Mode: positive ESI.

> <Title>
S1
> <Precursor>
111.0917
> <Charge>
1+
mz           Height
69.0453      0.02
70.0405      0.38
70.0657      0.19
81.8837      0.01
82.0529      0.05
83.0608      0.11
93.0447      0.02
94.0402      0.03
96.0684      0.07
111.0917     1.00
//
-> Ion formula probably C6H11N2+. RT = 11.8 min.
Fragment ions: 69.0453: C3H5N2+ (loss of C3H6) | 70.0657: C4H8N+ (loss of C2H3N) | 83.0608: C4H7N2+ (loss of C2H4) | 111.0917: C6H11N2+ (precursor)

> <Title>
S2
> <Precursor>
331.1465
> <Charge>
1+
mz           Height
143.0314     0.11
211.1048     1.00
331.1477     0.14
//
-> Ion formula probably C12H24N2NaO7+. RT = 11.8 min.
Fragment ions: 143.0314: C4H8NaO4+ | 211.1048: C8H16N2NaO3+ | 331.1477: C12H24N2NaO7+ (precursor)

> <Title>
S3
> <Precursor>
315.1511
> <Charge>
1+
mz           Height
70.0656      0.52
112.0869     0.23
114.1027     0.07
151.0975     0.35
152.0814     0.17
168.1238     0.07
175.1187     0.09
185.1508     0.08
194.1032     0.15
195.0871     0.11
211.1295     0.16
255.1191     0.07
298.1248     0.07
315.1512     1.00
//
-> Mass differences fit NH3 to 298.1248. By mass alone: 114.1027 C5H12N3+, 112.0869 C5H10N3+, 70.0656 C4H8N+. Possible markers: 70.0656 (proline immonium). RT = 11.9 min

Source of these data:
Organism or sample type: Homo sapiens
Acquired on: Q-Exactive HF
Time: before training
Treatment: before mindfulness training (control)
Title: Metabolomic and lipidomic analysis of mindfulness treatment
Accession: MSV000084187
